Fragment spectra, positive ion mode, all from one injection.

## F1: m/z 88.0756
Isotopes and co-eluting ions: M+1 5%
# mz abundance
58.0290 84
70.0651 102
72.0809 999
Likely formula C4H9NO ([M+H]+, ion C4H10NO+). Retention 17.8 min. CE 53.

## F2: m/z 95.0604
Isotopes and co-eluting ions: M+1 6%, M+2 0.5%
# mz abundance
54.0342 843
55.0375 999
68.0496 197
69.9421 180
Composition C5H7N2+; not identified further. Some main peaks are unassigned, so the spectrum may be mixed. Retention 17.9 min. CE 53.

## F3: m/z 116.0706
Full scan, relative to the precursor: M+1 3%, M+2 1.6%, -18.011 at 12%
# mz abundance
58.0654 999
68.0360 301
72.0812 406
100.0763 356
Likely formula C5H9NO2 ([M+H]+, ion C5H10NO2+). (p = 0.79). Retention 17.9 min. CE 53.
Annotated peaks: 58.0654: C3H8N+ loss of C2H2O2; 72.0812: C4H10N+ loss of CO2

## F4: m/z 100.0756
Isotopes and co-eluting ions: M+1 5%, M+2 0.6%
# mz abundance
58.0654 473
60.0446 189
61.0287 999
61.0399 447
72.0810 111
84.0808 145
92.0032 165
Tentative composition C5H10NO+. Some main peaks are unassigned, so the spectrum may be mixed. Retention 18.0 min. CE 53.

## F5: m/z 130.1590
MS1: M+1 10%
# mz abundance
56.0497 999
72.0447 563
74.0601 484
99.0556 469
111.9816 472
Tentative composition C8H20N+. Some main peaks are unassigned, so the spectrum may be mixed. Retention 18.0 min. CE 53.

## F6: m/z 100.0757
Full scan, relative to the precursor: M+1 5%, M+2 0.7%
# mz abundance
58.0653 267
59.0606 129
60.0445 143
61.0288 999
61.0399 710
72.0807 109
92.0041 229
Tentative composition C5H10NO+. Some main peaks are unassigned, so the spectrum may be mixed. Retention 18.1 min. CE 53.

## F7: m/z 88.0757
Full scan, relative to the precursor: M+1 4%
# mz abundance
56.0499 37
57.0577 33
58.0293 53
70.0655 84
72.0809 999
Composition C4H10NO+; not identified further. Retention 18.1 min. CE 53.

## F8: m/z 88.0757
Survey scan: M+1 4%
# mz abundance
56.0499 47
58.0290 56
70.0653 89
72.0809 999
Composition C4H10NO+; not identified further. Retention 18.2 min. CE 53.

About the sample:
Instrument: Thermo Q Exactive Orbitrap
Run type: blank
Project: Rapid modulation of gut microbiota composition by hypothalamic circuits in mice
